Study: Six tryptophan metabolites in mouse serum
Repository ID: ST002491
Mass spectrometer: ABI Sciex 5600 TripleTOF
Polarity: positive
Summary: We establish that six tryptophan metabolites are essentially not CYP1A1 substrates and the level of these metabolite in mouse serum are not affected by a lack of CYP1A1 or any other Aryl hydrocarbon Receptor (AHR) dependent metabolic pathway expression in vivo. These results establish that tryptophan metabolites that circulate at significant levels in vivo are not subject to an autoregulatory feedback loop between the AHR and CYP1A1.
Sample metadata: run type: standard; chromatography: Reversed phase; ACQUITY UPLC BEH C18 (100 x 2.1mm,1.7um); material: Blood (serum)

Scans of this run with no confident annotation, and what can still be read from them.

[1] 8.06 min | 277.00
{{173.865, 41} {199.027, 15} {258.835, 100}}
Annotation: Likely inorganic or metal-containing ion. Estimated probability 0.80.

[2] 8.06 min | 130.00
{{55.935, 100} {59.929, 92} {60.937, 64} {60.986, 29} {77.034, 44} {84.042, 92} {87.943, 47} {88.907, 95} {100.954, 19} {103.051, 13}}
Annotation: Likely inorganic or metal-containing ion. Estimated probability 0.80.

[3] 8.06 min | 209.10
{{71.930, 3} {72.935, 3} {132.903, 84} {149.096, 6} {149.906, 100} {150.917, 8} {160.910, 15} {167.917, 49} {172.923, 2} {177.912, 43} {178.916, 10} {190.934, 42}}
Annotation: Likely inorganic or metal-containing ion. Estimated probability 0.80.

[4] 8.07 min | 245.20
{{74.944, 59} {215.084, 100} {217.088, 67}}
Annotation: Likely inorganic or metal-containing ion. A better scan would help confirm this. Estimated probability 0.78.

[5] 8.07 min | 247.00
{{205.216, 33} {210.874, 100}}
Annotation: Likely inorganic or metal-containing ion. A better scan would help confirm this. Estimated probability 0.78.

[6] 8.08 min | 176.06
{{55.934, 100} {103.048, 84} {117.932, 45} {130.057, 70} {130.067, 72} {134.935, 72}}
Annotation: Likely inorganic or metal-containing ion. A better scan would help confirm this. Estimated probability 0.78. The spectrum may be mixed.

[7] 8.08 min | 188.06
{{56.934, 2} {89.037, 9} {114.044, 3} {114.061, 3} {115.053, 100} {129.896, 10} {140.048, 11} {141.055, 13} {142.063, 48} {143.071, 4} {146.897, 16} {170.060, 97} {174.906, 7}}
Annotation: Likely inorganic or metal-containing ion. A better scan would help confirm this. Estimated probability 0.78.

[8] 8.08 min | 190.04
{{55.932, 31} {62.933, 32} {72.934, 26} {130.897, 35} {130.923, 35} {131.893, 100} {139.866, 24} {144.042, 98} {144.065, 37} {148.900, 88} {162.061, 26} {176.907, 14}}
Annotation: Likely inorganic or metal-containing ion. Estimated probability 0.80.

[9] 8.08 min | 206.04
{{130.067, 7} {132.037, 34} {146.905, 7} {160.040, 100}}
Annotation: Likely inorganic or metal-containing ion. A better scan would help confirm this. Estimated probability 0.78.

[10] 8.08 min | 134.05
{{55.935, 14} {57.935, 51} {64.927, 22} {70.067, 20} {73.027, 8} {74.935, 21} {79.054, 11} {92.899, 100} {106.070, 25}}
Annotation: Likely inorganic or metal-containing ion. A better scan would help confirm this. Estimated probability 0.78.

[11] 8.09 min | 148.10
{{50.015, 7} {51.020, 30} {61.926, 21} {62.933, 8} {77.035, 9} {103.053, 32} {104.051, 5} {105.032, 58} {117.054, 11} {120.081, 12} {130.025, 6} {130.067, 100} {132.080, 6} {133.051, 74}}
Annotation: Likely inorganic or metal-containing ion. A better scan would help confirm this. Estimated probability 0.78. The spectrum may be mixed.

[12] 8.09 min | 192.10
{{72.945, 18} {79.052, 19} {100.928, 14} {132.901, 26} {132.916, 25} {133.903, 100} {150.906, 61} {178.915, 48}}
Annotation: Likely inorganic or metal-containing ion. Estimated probability 0.80.

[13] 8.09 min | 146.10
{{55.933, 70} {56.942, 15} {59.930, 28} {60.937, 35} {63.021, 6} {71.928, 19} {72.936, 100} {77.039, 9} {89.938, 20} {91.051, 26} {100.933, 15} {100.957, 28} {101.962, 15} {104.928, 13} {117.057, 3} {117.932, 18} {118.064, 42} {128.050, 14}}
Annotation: Likely inorganic or metal-containing ion. Estimated probability 0.80.

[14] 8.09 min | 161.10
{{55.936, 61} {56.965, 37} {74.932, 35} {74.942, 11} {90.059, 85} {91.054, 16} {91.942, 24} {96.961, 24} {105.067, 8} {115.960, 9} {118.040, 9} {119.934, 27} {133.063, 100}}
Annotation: Likely inorganic or metal-containing ion. A better scan would help confirm this. Estimated probability 0.78.

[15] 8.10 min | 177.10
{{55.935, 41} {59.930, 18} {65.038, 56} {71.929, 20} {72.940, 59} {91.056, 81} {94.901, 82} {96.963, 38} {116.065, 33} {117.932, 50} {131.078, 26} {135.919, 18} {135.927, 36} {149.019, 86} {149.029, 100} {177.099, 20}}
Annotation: Likely inorganic or metal-containing ion. A better scan would help confirm this. Estimated probability 0.78.

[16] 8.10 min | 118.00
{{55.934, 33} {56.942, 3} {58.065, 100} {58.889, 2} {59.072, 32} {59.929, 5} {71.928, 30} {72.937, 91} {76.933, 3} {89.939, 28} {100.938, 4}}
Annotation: Likely inorganic or metal-containing ion. Estimated probability 0.80.

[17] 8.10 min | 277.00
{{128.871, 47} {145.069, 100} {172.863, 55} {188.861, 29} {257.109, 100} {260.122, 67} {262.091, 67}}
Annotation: Likely inorganic or metal-containing ion. A better scan would help confirm this. Estimated probability 0.78.

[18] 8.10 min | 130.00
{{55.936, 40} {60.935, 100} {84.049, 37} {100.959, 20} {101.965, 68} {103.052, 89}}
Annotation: Likely inorganic or metal-containing ion. Estimated probability 0.80.

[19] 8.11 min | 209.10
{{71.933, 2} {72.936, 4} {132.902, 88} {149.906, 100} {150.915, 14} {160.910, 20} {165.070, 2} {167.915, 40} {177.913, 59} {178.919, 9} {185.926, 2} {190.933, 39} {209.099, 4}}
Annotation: Likely inorganic or metal-containing ion. Estimated probability 0.80.

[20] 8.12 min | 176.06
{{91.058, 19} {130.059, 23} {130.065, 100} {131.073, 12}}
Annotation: Likely inorganic or metal-containing ion. A better scan would help confirm this. Estimated probability 0.78.

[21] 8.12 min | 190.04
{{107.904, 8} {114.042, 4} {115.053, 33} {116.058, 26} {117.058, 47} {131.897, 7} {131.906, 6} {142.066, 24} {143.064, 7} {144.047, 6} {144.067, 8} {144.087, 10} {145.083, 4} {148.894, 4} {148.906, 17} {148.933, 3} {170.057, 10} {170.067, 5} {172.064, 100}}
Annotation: Likely inorganic or metal-containing ion. A better scan would help confirm this. Estimated probability 0.78.

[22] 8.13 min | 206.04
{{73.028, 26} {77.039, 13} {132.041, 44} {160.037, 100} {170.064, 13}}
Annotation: Likely inorganic or metal-containing ion. A better scan would help confirm this. Estimated probability 0.78.
